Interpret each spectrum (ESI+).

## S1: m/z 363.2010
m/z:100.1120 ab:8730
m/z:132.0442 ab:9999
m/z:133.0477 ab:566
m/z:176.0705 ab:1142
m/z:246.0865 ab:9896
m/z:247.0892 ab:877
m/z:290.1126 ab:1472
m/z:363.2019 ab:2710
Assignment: Small ions: 100.1120 C6H14N+. Formula candidates: C18H27N4O4+ 0.17. RT = 4.0 min

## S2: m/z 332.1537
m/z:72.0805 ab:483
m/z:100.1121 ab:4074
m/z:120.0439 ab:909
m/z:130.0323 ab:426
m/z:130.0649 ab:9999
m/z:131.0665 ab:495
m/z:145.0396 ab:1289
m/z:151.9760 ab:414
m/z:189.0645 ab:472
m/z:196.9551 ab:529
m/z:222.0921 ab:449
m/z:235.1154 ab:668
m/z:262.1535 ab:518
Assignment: Small ions: 130.0649 C9H8N+, 100.1121 C6H14N+. Possible markers: 130.0649 (indole methylene). RT = 3.7 min

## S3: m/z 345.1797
m/z:72.0810 ab:408 annotation:C4H10N+
m/z:81.0333 ab:492 annotation:C5H5O+
m/z:100.1118 ab:9999 annotation:C6H14N+
m/z:201.0771 ab:2727
m/z:228.0646 ab:4709 annotation:C13H10NO3+
m/z:229.0700 ab:1460
m/z:233.0672 ab:2571
m/z:246.0737 ab:680 annotation:C13H12NO4+ (loss of C6H13N)
m/z:272.0909 ab:1737 annotation:C15H14NO4+ (loss of C4H11N)
m/z:345.1800 ab:2419 annotation:C19H25N2O4+ (precursor)
Assignment: Likely formula C19H24N2O4 ([M+H]+, ion C19H25N2O4+). Estimated probability 0.84. RT = 3.7 min

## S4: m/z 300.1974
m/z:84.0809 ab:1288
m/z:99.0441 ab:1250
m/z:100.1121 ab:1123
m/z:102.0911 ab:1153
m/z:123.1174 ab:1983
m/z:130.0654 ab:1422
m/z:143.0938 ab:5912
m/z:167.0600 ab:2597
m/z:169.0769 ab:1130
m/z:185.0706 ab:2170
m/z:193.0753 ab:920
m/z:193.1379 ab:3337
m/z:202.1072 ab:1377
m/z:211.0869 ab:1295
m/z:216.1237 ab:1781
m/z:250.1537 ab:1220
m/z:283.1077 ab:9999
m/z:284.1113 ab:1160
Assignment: Small ions: 130.0654 C9H8N+, 123.1174 C9H15+, 100.1121 C6H14N+, 99.0441 C5H7O2+, 84.0809 C5H10N+. RT = 4.0 min

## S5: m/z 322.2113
m/z:92.0492 ab:561 annotation:C6H6N+
m/z:100.1115 ab:6650 annotation:C6H14N+
m/z:120.0438 ab:9999
m/z:121.0478 ab:415
m/z:146.0598 ab:685 annotation:C9H8NO+
m/z:164.0696 ab:931 annotation:C9H10NO2+
m/z:190.0857 ab:500 annotation:C11H12NO2+
m/z:205.0961 ab:5053 annotation:C11H13N2O2+
m/z:206.0807 ab:1130 annotation:C11H12NO3+
m/z:263.1739 ab:783 annotation:C15H23N2O2+ (loss of C2H5NO)
m/z:322.2114 ab:705 annotation:C17H28N3O3+ (precursor)
Assignment: Best ion formula, uncertain: C17H28N3O3+. Estimated probability 0.51. RT = 3.5 min

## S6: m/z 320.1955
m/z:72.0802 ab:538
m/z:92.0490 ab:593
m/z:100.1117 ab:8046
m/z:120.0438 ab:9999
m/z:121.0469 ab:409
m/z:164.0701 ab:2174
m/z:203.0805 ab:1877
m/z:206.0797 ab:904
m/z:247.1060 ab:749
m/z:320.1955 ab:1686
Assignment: Formula candidates: C17H26N3O3+ 0.75. If right, neutral C17H25N3O3, [M+H]+. If C17H26N3O3+: fragment formulas: 247.1060 C13H15N2O3+, 206.0797 C11H12NO3+, 203.0805 C11H11N2O2+, 164.0701 C9H10NO2+, 100.1117 C6H14N+, 92.0490 C6H6N+, 72.0802 C4H10N+. RT = 3.6 min

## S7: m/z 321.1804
m/z:100.1116 ab:9999 annotation:C6H14N+
m/z:120.0437 ab:591
m/z:146.0236 ab:1349
m/z:162.0547 ab:4133 annotation:C9H8NO2+
m/z:204.0648 ab:6103 annotation:C11H10NO3+
m/z:205.0674 ab:554
m/z:206.0802 ab:2361 annotation:C11H12NO3+
m/z:248.0903 ab:2464 annotation:C13H14NO4+ (loss of C4H11N)
m/z:321.1808 ab:1402 annotation:C17H25N2O4+ (precursor)
Assignment: Likely formula C17H24N2O4 ([M+H]+, ion C17H25N2O4+). Estimated probability 0.86. RT = 3.8 min.
Candidates for C17H24N2O4 [M+H]+, with the chance of each: CCN(CC)CCOC(=O)c1ccc(NC(=O)CC(C)=O)cc1 (in silico) (0.10); other (0.90)

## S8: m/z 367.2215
m/z:79.0212 ab:3628
m/z:100.1118 ab:6069 annotation:C6H14N+
m/z:120.0441 ab:6098
m/z:162.0535 ab:491 annotation:C9H8NO2+
m/z:192.0661 ab:1308
m/z:209.1285 ab:1481 annotation:C11H17N2O2+
m/z:250.1066 ab:9999 annotation:C13H16NO4+
m/z:251.1098 ab:1101
m/z:294.1327 ab:564 annotation:C15H20NO5+ (loss of C4H11N)
m/z:367.2224 ab:1864 annotation:C19H31N2O5+ (precursor)
Assignment: Best ion formula, uncertain: C19H31N2O5+. Estimated probability 0.51. RT = 3.5 min

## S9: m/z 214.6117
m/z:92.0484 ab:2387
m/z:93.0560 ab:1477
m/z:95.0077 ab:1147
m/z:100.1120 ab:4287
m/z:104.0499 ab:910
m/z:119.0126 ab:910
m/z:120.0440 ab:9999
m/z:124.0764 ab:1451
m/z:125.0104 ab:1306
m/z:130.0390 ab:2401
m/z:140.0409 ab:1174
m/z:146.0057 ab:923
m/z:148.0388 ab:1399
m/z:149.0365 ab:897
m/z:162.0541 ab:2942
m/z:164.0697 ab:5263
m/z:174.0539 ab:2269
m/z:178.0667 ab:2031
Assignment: No confident match or formula. RT = 3.9 min

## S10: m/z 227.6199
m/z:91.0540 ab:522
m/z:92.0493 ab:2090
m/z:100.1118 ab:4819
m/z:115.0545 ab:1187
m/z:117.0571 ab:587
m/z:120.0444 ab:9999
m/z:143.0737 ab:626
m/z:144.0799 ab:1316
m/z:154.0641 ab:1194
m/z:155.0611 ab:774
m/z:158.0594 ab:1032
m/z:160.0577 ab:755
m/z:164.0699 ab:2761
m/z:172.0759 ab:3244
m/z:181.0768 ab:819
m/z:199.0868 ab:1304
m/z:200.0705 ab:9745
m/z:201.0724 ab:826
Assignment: Not annotated. RT = 4.0 min

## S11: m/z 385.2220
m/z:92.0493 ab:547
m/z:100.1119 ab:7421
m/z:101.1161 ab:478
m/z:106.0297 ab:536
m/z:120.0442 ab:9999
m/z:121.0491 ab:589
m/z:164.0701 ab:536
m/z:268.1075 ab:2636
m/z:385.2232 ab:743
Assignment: Small ions: 100.1119 C6H14N+, 92.0493 C6H6N+. Formula candidates: C21H29N4O3+ 0.29. RT = 3.9 min

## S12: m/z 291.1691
m/z:72.0807 ab:586 annotation:C4H10N+
m/z:100.1117 ab:9999 annotation:C6H14N+
m/z:101.1146 ab:474
m/z:105.0567 ab:645
m/z:119.0363 ab:674
m/z:120.0440 ab:2990
m/z:130.0652 ab:677 annotation:C9H8N+
m/z:132.0447 ab:513 annotation:C8H6NO+
m/z:164.0701 ab:1393 annotation:C9H10NO2+
m/z:173.0941 ab:425 annotation:C12H13O+
m/z:176.0706 ab:948 annotation:C10H10NO2+
m/z:196.0681 ab:997
m/z:218.0816 ab:770 annotation:C12H12NO3+ (loss of C4H11N)
m/z:228.0630 ab:635
m/z:233.1136 ab:620
m/z:246.0757 ab:1021
Assignment: Likely formula C16H22N2O3 ([M+H]+, ion C16H23N2O3+). Estimated probability 0.77. RT = 4.0 min.
Candidates for C16H22N2O3 [M+H]+, with the chance of each: 2-(diethylamino)ethyl 4-(prop-2-enoylamino)benzoate, C=CC(=O)Nc1ccc(C(=O)OCCN(CC)CC)cc1 (0.19); other (0.81)

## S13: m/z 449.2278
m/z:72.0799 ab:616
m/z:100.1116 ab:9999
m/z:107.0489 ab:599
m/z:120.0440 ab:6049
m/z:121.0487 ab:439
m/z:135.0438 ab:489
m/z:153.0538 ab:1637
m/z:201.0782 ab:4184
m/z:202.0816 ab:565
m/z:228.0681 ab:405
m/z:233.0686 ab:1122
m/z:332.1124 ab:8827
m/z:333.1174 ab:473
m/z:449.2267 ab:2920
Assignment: Small ions: 100.1116 C6H14N+, 72.0799 C4H10N+. Formula candidates: C23H33N2O7+ 0.09. RT = 4.0 min

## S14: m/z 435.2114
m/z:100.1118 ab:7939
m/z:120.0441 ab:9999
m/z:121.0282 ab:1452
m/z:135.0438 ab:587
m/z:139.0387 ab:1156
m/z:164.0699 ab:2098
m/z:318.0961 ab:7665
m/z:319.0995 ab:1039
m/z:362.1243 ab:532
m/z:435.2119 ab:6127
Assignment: Small ions: 100.1118 C6H14N+. RT = 3.6 min

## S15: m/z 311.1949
m/z:100.1119 ab:5063 annotation:C6H14N+
m/z:132.0440 ab:3740 annotation:C8H6NO+
m/z:176.0702 ab:4265
m/z:194.0806 ab:9999 annotation:C10H12NO3+
m/z:195.0839 ab:676
m/z:220.0966 ab:428
m/z:238.1066 ab:986 annotation:C12H16NO4+ (loss of C4H11N)
m/z:311.1954 ab:649 annotation:C16H27N2O4+ (precursor)
Assignment: Tentatively 2-(diethylamino)ethyl 4-(2,3-dihydroxypropylamino)benzoate, CCN(CC)CCOC(=O)c1ccc(NCC(O)CO)cc1 (C16H26N2O4, [M+H]+). Class: Benzene and substituted derivatives. Estimated probability 0.64. RT = 3.7 min.
Candidates for C16H26N2O4 [M+H]+, with the chance of each: 2-(diethylamino)ethyl 4-(2,3-dihydroxypropylamino)benzoate, CCN(CC)CCOC(=O)c1ccc(NCC(O)CO)cc1 (0.64); other (0.36)

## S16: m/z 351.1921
m/z:72.0806 ab:829 annotation:C4H10N+
m/z:100.1119 ab:9999 annotation:C6H14N+
m/z:101.1166 ab:434
m/z:104.0493 ab:491 annotation:C7H6N+
m/z:120.0442 ab:2264
m/z:132.0442 ab:485 annotation:C8H6NO+
m/z:146.0596 ab:2302 annotation:C9H8NO+
m/z:176.0338 ab:1626 annotation:C9H6NO3+
m/z:234.0750 ab:9438 annotation:C12H12NO4+
m/z:235.0739 ab:402
m/z:273.9274 ab:427
m/z:278.1010 ab:1244 annotation:C14H16NO5+ (loss of C4H11N)
m/z:291.9360 ab:657
m/z:351.1917 ab:1327 annotation:C18H27N2O5+ (precursor)
Assignment: [M+H]+ of C18H26N2O5; a weak lead is CCN(CC)CCOC(=O)c1ccc(NC(=O)CCC(=O)OC)cc1 or something close to it. Estimated probability 0.51. RT = 3.8 min

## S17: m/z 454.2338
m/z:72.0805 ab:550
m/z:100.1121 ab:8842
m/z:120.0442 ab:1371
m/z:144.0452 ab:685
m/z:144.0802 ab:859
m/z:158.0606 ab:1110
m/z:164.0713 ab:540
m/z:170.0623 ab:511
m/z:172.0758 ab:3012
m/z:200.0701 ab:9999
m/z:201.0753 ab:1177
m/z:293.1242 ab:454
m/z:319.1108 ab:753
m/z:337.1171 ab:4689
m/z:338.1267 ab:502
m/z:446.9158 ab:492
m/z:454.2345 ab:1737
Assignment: Small ions: 144.0802 C10H10N+, 100.1121 C6H14N+, 72.0805 C4H10N+. RT = 4.0 min

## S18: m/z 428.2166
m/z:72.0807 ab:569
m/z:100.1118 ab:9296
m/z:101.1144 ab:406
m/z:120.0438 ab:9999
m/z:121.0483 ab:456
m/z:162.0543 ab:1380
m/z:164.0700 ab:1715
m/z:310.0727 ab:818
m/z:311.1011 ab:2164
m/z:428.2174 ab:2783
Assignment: Small ions: 100.1118 C6H14N+, 72.0807 C4H10N+. Formula candidates: C23H30N3O5+ 0.30. RT = 3.9 min

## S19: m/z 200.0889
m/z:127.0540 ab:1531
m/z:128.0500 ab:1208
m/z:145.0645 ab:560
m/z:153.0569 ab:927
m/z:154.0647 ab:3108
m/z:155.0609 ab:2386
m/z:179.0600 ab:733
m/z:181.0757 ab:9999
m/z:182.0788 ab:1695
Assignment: Unassigned. RT = 3.9 min

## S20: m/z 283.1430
m/z:98.0596 ab:9999 annotation:C5H8NO+
m/z:130.0654 ab:643 annotation:C9H8N+
m/z:143.0724 ab:2439
m/z:144.0787 ab:1379 annotation:C10H10N+
m/z:167.0735 ab:927
m/z:168.0806 ab:412 annotation:C12H10N+
m/z:180.0791 ab:545 annotation:C13H10N+
m/z:186.0911 ab:1592 annotation:C12H12NO+ (loss of C5H7NO)
m/z:223.1233 ab:568 annotation:C15H15N2+ (loss of C2H4O2)
m/z:224.1060 ab:803 annotation:C15H14NO+ (loss of C2H5NO)
m/z:241.1325 ab:452 annotation:C15H17N2O+ (loss of C2H2O)
m/z:283.1422 ab:3103 annotation:C17H19N2O2+ (precursor)
Assignment: Best ion formula, uncertain: C17H19N2O2+. Estimated probability 0.83. RT = 3.5 min

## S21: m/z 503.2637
m/z:100.1119 ab:1955 annotation:C6H14N+
m/z:228.0647 ab:1244 annotation:C13H10NO3+
m/z:246.0750 ab:6684 annotation:C13H12NO4+
m/z:247.0796 ab:495
m/z:345.1793 ab:9999 annotation:C19H25N2O4+
m/z:346.1828 ab:1819
Assignment: Best ion formula, uncertain: C29H35N4O4+. Estimated probability 0.68. RT = 3.7 min

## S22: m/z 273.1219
m/z:100.1115 ab:867
m/z:115.0550 ab:1083
m/z:120.0436 ab:702
m/z:130.0653 ab:717 annotation:C9H8N+
m/z:167.0617 ab:451
m/z:195.0905 ab:9999 annotation:C13H11N2+ (loss of C2H6O3)
m/z:196.0929 ab:1226
m/z:197.0744 ab:1634
m/z:206.0826 ab:405
m/z:255.1110 ab:5180 annotation:C15H15N2O2+ (loss of H2O)
m/z:256.1150 ab:624
m/z:273.1219 ab:1499 annotation:C15H17N2O3+ (precursor)
Assignment: [M+H]+ of C15H16N2O3; a weak lead is 4-(9H-Pyrido[3,4-b]indol-1-yl)-1,2,4-butanetriol, OCC(O)CC(O)c1nccc2c1[nH]c1ccccc12 or something close to it. Estimated probability 0.51. RT = 3.7 min.
Candidates for C15H16N2O3 [M+H]+, with the chance of each: 4-(9H-Pyrido[3,4-b]indol-1-yl)-1,2,4-butanetriol, OCC(O)CC(O)c1nccc2c1[nH]c1ccccc12 (0.38); OCC(O)C(O)Cc1nccc2c1[nH]c1ccccc12 (in silico) (0.04); other (0.58)

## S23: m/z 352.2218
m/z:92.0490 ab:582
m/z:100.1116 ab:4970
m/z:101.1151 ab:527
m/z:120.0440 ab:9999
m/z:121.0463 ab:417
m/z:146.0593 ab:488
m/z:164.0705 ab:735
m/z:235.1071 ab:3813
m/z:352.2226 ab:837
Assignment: Small ions: 100.1116 C6H14N+, 92.0490 C6H6N+. Formula candidates: C18H30N3O4+ 0.30. RT = 3.6 min

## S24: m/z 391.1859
m/z:72.0806 ab:588 annotation:C4H10N+
m/z:100.1119 ab:9999 annotation:C6H14N+
m/z:101.1156 ab:623
m/z:111.0436 ab:920 annotation:C6H7O2+
m/z:120.0447 ab:518
m/z:228.0646 ab:4152
m/z:229.0708 ab:664
m/z:272.0914 ab:1410 annotation:C12H18NO4S+
m/z:274.0711 ab:431 annotation:C11H16NO5S+
m/z:318.0960 ab:1246
m/z:391.1850 ab:3396 annotation:C17H31N2O6S+ (precursor)
Assignment: Likely formula C17H30N2O6S ([M+H]+, ion C17H31N2O6S+). This scan alone may not settle the call. Estimated probability 0.72. RT = 3.6 min

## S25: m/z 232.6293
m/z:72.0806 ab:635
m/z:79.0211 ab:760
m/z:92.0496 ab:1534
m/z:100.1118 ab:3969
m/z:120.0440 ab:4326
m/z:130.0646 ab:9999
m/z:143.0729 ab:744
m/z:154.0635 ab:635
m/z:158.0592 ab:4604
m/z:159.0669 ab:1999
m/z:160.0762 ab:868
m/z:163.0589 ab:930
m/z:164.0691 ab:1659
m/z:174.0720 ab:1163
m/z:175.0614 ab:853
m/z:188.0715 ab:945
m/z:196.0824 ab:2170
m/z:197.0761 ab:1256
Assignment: Not annotated. RT = 3.8 min

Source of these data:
Acquired on: ESI-qQTOF Impact II
This injection: run type: medium control; medium: A1 medium
Project: Streptomyces sp. BRA-346 ChemicalElicitation
